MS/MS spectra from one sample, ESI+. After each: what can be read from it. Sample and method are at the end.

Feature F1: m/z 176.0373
58.9978  364
60.9937  50
80.0496  54 (C5H6N+)
84.0454  999
85.0114  130 (C4H5S+)
86.0067  542 (C3H4NS+)
86.9929  100
101.0065  49
102.0374  50 (C4H8NS+)
105.0002  157 (C3H5O2S+)
112.0217  951 (C5H6NS+)
113.0279  80
114.0181  55 (C4H4NO3+)
115.0198  54
130.0316  164 (C5H8NOS+)
131.0145  103
132.0812  98
136.9282  64
137.0454  77
148.0408  48
154.9376  68
160.0771  136
176.0357  206 (C6H10NO3S+ precursor)
Composition C6H10NO3S+; not identified further. Class: Carboxylic acids and derivatives. This scan alone may not settle the call. Retention time: 23 s.
Candidates for C6H9NO3S [M+H]+, with the chance of each: 24% 2-acetyl-1,3-thiazolidine-4-carboxylic acid, CC(=O)C1NC(C(=O)O)CS1; 3% O=CCC1NC(C(=O)O)CS1 (in silico); 73% other

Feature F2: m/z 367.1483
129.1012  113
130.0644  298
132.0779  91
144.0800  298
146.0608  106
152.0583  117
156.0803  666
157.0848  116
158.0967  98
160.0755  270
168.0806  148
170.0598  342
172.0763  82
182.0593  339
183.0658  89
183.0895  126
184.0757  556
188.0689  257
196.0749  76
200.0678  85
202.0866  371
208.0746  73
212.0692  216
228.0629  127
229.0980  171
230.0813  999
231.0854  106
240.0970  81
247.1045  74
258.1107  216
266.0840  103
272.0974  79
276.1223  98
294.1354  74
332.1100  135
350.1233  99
The ion at 184.0757 would be the monomer if this is a proton-bound dimer. By mass alone: 158.0967 C11H12N+, 156.0803 C11H10N+, 144.0800 C10H10N+, 130.0644 C9H8N+. Commonly read as 130.0644 (indole methylene), though other structures fit. No confident formula. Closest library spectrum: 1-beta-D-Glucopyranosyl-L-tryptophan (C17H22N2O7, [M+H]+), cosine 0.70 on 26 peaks; too weak to name it. Retention time: 26 s.

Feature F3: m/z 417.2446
86.0984  214
102.0563  57
110.0721  43
116.0711  65 (C5H10NO2+)
130.0979  42 (C5H12N3O+)
156.1159  64
158.0907  151
173.1287  133 (C8H17N2O2+)
175.1182  304 (C6H15N4O2+)
197.1278  87 (C10H17N2O2+)
225.1196  48 (C6H17N4O5+)
271.1776  138
399.2383  49
417.2437  999 (C17H33N6O6+ precursor)
C17H33N6O6+; most likely C17H32N6O6 as [M+H]+. No structure assigned. Class: Polypeptides. Retention time: 43 s.

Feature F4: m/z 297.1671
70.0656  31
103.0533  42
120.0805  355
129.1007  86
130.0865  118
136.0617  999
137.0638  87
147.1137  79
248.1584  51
By mass alone: 130.0865 C6H12NO2+, 120.0805 C8H10N+. Commonly read as 120.0805 (phenylalanine immonium), though other structures fit. No confident formula. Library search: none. Retention time: 47 s.

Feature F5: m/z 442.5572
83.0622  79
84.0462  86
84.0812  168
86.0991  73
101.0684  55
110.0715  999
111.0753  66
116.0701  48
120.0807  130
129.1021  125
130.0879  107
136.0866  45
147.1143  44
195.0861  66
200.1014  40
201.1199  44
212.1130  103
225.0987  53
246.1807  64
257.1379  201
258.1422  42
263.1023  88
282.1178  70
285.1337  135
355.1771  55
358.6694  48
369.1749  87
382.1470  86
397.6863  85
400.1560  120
By mass alone: 120.0807 C8H10N+, 84.0812 C5H10N+. Commonly read as 84.0812 (lysine or pipecolate immonium), though other structures fit. No confident formula. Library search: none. Retention time: 153 s.

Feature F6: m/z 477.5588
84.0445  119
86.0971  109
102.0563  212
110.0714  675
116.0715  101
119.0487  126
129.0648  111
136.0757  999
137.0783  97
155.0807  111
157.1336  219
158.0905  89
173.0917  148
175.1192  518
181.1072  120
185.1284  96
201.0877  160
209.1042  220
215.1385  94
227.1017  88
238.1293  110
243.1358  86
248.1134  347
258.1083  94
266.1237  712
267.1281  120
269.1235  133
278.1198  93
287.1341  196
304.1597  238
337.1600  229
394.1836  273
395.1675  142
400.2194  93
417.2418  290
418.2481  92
By mass alone: 173.0917 C7H13N2O3+, 157.1336 C8H17N2O+, 136.0757 C8H10NO+, 129.0648 C5H9N2O2+, 84.0445 C4H6NO+. Commonly read as 136.0757 (tyrosine immonium), though other structures fit. No confident formula. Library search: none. Retention time: 157 s.

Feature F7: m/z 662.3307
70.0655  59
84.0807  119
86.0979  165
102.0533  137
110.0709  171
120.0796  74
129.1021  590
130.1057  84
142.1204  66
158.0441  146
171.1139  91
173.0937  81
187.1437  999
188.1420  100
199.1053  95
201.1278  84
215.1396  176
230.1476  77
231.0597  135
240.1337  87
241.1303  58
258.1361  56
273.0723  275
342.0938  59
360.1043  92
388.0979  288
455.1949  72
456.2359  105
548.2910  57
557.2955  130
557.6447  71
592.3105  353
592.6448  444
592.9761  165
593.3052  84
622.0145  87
By mass alone: 110.0709 C5H8N3+, 84.0807 C5H10N+, 70.0655 C4H8N+. Commonly read as 110.0709 (histidine immonium), though other structures fit. No confident formula. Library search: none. Retention time: 161 s.

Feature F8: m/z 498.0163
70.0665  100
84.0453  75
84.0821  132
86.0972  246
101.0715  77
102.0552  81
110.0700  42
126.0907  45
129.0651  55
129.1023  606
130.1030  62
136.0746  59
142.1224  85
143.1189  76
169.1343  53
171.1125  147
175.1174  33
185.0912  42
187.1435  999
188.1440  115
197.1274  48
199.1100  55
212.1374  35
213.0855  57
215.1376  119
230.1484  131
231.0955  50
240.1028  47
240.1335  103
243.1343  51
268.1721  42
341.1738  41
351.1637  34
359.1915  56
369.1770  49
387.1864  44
By mass alone: 171.1125 C8H15N2O2+, 142.1224 C8H16NO+, 129.0651 C5H9N2O2+, 102.0552 C4H8NO2+. No confident formula. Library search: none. Retention time: 161 s.

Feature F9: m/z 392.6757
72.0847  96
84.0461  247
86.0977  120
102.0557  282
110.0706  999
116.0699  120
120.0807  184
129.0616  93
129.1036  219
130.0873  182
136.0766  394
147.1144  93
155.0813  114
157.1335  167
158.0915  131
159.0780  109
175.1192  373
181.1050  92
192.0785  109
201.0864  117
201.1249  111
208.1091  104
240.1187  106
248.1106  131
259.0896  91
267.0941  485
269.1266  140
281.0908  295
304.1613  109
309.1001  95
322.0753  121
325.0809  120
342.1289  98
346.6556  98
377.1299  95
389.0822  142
By mass alone: 158.0915 C6H12N3O2+, 157.1335 C8H17N2O+, 155.0813 C7H11N2O2+, 120.0807 C8H10N+, 116.0699 C5H10NO2+, 110.0706 C5H8N3+. Commonly read as 120.0807 (phenylalanine immonium), 110.0706 (histidine immonium), though other structures fit. No confident formula. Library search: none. Retention time: 164 s.

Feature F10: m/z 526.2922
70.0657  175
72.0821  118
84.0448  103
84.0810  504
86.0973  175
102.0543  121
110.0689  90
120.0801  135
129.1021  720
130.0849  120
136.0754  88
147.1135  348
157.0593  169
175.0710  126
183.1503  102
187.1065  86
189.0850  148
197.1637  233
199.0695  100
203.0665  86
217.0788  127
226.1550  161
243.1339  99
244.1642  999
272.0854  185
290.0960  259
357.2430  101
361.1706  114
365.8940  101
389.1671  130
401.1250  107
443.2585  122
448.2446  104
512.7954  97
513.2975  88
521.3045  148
Neutral losses: C6H6 to 448.2446. By mass alone: 136.0754 C8H10NO+, 120.0801 C8H10N+, 102.0543 C4H8NO2+, 84.0810 C5H10N+, 84.0448 C4H6NO+, 70.0657 C4H8N+. Commonly read as 84.0810 (lysine or pipecolate immonium), 70.0657 (proline immonium), though other structures fit. No confident formula. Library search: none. Retention time: 170 s.

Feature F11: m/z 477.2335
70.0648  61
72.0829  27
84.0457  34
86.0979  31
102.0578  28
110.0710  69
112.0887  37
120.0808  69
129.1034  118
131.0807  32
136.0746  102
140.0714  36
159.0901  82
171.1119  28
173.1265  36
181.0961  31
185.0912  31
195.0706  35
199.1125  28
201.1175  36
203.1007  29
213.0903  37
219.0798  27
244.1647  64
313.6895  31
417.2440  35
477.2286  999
By mass alone: 131.0807 C5H11N2O2+, 120.0808 C8H10N+, 110.0710 C5H8N3+, 70.0648 C4H8N+. Commonly read as 120.0808 (phenylalanine immonium), 110.0710 (histidine immonium), 70.0648 (proline immonium), though other structures fit. No confident formula. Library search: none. Retention time: 172 s.

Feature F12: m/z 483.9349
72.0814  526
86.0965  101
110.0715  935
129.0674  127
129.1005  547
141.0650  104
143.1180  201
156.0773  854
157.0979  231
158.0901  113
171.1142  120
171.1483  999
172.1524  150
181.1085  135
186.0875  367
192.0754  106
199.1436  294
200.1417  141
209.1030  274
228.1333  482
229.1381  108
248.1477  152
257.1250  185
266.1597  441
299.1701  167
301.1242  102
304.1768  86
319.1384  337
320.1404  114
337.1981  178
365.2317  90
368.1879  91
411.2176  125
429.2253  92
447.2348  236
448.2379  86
By mass alone: 143.1180 C7H15N2O+, 141.0650 C6H9N2O2+, 86.0965 C5H12N+. No confident formula. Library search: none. Retention time: 173 s.

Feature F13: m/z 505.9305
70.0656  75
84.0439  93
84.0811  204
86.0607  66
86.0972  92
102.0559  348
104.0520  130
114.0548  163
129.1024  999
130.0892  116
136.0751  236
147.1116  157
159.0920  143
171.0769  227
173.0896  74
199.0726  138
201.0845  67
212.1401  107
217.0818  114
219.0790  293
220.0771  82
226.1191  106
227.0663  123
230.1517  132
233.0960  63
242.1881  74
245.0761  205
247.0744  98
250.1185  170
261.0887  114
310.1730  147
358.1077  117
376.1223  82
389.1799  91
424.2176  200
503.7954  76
By mass alone: 159.0920 C10H11N2+, 114.0548 C5H8NO2+, 84.0811 C5H10N+, 84.0439 C4H6NO+, 70.0656 C4H8N+. Commonly read as 84.0811 (lysine or pipecolate immonium), though other structures fit. No confident formula. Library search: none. Retention time: 177 s.

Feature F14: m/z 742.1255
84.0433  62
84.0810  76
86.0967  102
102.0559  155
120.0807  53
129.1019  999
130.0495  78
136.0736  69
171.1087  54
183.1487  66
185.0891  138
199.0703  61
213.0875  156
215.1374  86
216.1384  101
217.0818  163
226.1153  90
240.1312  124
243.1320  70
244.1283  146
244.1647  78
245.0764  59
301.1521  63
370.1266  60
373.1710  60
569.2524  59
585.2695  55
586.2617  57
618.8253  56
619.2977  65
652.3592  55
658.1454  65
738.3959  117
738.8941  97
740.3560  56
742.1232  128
By mass alone: 130.0495 C5H8NO3+, 120.0807 C8H10N+, 86.0967 C5H12N+, 84.0810 C5H10N+. No confident formula. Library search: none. Retention time: 179 s.

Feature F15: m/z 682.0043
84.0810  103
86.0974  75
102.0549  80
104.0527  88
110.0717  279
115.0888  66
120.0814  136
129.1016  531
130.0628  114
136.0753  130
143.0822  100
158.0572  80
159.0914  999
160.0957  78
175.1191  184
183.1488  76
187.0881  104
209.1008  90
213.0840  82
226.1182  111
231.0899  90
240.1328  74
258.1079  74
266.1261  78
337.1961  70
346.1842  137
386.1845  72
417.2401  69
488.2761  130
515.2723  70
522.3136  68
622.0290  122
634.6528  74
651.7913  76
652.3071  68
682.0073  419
By mass alone: 159.0914 C10H11N2+, 136.0753 C8H10NO+, 102.0549 C4H8NO2+, 84.0810 C5H10N+. Commonly read as 159.0914 (tryptophan immonium), though other structures fit. No confident formula. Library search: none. Retention time: 180 s.

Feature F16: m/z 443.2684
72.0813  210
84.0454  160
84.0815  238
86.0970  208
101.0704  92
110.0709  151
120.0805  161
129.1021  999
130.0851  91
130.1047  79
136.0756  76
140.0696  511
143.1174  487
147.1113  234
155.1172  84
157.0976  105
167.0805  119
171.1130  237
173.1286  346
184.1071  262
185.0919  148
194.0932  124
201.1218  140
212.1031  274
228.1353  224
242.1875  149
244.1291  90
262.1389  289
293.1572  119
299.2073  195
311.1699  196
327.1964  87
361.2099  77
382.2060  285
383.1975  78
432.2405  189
By mass alone: 143.1174 C7H15N2O+, 136.0756 C8H10NO+, 120.0805 C8H10N+, 110.0709 C5H8N3+, 101.0704 C4H9N2O+, 72.0813 C4H10N+. Commonly read as 120.0805 (phenylalanine immonium), 110.0709 (histidine immonium), though other structures fit. No confident formula. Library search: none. Retention time: 185 s.

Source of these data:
Organism or sample type: Homo sapiens
Instrument: impact
Study design: Metabolomics of intestinal biopsies from people with inflammatory bowel disease (IBD), sampled at several time points. Runs include blanks, solvent tests, standard mixes and a pooled QC alongside the biopsy samples.
This injection: material: intestinal biopsy; clinical group: inflammatory bowel disease
